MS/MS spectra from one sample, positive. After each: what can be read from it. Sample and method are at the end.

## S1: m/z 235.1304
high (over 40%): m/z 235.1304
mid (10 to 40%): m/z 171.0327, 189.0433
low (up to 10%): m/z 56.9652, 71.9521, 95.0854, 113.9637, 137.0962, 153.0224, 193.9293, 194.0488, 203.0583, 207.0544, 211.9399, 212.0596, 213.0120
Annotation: Best ion formula, uncertain: C12H20NaO3+. This ion alone may not settle the call. Retention time: 4.1 min.

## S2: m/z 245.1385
high (over 40%): m/z 58.0656, 121.1011 [C9H13+], 139.1115 [C9H15O+], 163.1117 [C11H15O+], 245.1377 [precursor]
mid (10 to 40%): m/z 69.0702 [C5H9+], 79.0544 [C6H7+], 81.0700 [C6H9+], 93.0698 [C7H9+], 107.0853 [C8H11+], 135.1165 [C10H15+], 145.1011 [C11H13+], 181.1216 [C11H17O2+], 227.1273 [C12H19O4+]
low (up to 10%): m/z 84.9598, 87.0446 [C4H7O2+], 95.0851 [C7H11+], 97.0648 [C6H9O+], 106.9112, 107.0490 [C7H7O+], 119.0851 [C9H11+], 125.0591 [C7H9O2+], 133.1009 [C10H13+], 139.0751 [C8H11O2+], 140.1431, 173.0964 [C12H13O+], 185.1161, 197.1529
Annotation: C12H21O5+; most likely C12H20O5 as [M+H]+. No structure assigned. Confidence 0.90. Retention time: 4.2 min.
Chance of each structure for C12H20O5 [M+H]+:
  Pandangolide 1a, CC1CCCCCC(O)C(=O)C(O)CC(=O)O1, p=0.09
  6-[5-(carboxymethyl)oxolan-2-yl]hexanoic acid, O=C(O)CCCCCC1CCC(CC(=O)O)O1, p=0.05
  O=C(O)CCCCCCCC1OC(=O)CC1O, p=0.03
  other, p=0.83

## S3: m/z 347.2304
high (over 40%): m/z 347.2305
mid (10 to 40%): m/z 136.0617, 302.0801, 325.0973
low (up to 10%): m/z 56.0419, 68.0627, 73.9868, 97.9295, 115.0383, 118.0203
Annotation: Low-mass fragments fit 136.0617 C5H6N5+, 115.0383 C5H7O3+. Often a marker: 136.0617 (protonated adenine); isomers are possible. Formula: undetermined. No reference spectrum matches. Retention time: 4.1 min.

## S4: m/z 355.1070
high (over 40%): m/z 259.1188 [C13H15N4O2+], 305.0694 [C13H13N4O3S+]
mid (10 to 40%): m/z 218.8684, 243.0876 [C12H11N4O2+], 244.0956 [C12H12N4O2+•], 308.8986
low (up to 10%): m/z 60.0351, 89.0601 [C4H9O2+], 200.0811 [C11H10N3O+], 227.1280 [C12H19O4+], 257.1042 [C13H13N4O2+], 258.8629, 260.1217, 272.0693 [C10H14N3O4S+], 273.0636, 290.0762 [C13H12N3O5+], 323.0795, 331.9145
Annotation: C14H19N4O5S+; most likely C14H18N4O5S as [M+H]+. No structure assigned. A better scan would help confirm this. Confidence 0.90. Retention time: 4.1 min.

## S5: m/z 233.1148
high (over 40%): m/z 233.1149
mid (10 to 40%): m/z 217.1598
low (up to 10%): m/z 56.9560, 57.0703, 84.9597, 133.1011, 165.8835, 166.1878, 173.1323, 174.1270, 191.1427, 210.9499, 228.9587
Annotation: Best ion formula, uncertain: C12H18NaO3+. This ion alone may not settle the call. Retention time: 4.2 min.

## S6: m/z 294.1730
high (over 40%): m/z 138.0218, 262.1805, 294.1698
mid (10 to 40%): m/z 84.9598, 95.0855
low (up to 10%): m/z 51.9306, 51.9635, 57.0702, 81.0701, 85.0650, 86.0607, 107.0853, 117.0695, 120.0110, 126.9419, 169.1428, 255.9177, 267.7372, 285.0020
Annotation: Low-mass fragments fit 117.0695 C9H9+, 107.0853 C8H11+, 95.0855 C7H11+, 85.0650 C5H9O+, 81.0701 C6H9+, 57.0702 C4H9+. Formula: undetermined. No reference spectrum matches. Retention time: 4.2 min.

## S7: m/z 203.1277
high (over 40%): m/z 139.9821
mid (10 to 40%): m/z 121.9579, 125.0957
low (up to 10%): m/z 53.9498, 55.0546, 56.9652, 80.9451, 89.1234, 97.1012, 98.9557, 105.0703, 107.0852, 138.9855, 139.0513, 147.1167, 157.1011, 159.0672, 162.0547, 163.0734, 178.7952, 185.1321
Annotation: Best ion formula, uncertain: C10H19O4+. This spectrum alone may not be enough to confirm it. Some main peaks are unassigned, so the spectrum may be mixed. Retention time: 4.1 min.

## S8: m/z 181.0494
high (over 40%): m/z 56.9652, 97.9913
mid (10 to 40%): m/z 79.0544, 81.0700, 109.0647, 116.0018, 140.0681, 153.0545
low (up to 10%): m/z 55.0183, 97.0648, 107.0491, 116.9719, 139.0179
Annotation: Best ion formula, uncertain: C9H9O4+. This spectrum alone may not be enough to confirm it. Some main peaks are unassigned, so the spectrum may be mixed. Retention time: 4.1 min.

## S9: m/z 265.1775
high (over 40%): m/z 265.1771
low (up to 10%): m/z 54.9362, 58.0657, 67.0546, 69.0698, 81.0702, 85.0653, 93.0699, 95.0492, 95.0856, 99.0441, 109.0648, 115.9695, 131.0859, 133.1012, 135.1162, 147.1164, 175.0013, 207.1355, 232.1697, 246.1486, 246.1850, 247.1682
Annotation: Neutral losses: H2O to 247.1682. Low-mass fragments fit 147.1164 C11H15+, 135.1162 C10H15+, 99.0441 C5H7O2+, 95.0856 C7H11+, 85.0653 C5H9O+, 81.0702 C6H9+, 69.0698 C5H9+, 67.0546 C5H7+, 58.0657 C3H8N+. Formula: undetermined. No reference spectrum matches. Retention time: 4.2 min.

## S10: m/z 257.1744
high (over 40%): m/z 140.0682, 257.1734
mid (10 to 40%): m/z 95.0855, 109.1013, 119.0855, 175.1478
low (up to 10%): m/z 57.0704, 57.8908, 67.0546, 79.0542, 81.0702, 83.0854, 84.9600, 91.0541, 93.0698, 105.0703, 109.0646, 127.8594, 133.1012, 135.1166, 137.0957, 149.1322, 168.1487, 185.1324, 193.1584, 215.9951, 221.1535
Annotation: C14H25O4+; most likely C14H24O4 as [M+H]+. No structure assigned. Retention time: 4.1 min.

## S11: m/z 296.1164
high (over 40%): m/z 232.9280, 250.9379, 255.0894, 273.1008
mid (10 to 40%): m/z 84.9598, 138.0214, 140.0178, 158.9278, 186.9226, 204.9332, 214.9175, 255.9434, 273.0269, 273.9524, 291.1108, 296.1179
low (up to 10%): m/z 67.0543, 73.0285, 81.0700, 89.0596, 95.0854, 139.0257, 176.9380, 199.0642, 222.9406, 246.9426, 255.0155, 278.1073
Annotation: Low-mass fragments fit 89.0596 C4H9O2+, 81.0700 C6H9+. Formula: undetermined. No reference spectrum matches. Retention time: 4.1 min.

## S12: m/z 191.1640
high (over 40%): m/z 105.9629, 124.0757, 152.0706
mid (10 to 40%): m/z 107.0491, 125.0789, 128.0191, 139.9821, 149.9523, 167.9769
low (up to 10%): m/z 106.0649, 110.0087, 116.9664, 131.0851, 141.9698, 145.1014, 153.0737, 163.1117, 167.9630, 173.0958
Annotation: Best ion formula, uncertain: C10H23O3+. This spectrum alone may not be enough to confirm it. Some main peaks are unassigned, so the spectrum may be mixed. Retention time: 4.1 min.

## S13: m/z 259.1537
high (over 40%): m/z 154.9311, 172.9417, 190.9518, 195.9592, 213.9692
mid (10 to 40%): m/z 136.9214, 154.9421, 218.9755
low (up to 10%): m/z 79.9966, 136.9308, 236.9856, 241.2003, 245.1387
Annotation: Best ion formula, uncertain: C13H23O5+. A better scan would help confirm this. Some main peaks are unassigned, so the spectrum may be mixed. Retention time: 4.2 min.

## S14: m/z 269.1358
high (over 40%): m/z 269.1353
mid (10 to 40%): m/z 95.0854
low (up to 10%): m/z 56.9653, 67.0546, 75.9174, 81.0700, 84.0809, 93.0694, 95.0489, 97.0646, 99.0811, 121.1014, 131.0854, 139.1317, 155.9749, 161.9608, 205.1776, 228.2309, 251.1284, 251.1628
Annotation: Low-mass fragments fit 131.0854 C10H11+, 97.0646 C6H9O+, 95.0854 C7H11+, 93.0694 C7H9+, 84.0809 C5H10N+, 81.0700 C6H9+, 67.0546 C5H7+. Often a marker: 84.0809 (lysine or pipecolate immonium); isomers are possible. Formula: undetermined. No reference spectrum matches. Retention time: 4.1 min.

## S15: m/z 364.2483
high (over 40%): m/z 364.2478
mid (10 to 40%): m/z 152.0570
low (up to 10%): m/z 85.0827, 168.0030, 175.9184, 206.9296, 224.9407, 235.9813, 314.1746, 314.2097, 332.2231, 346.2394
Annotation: Best ion formula, uncertain: C21H34NO4+. Retention time: 4.1 min.

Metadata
Source: Mus musculus
Acquired on: Q Exactive
Treatment: control (no sleep deprivation)
Strain: C57BL/6N
Material: serum
Method: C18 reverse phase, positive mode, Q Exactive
Extract: methanol-water (4:1)
Health: healthy
Title: ONR Primary - plasma
Tags: sleep, GNPS, plasma, metabolomics
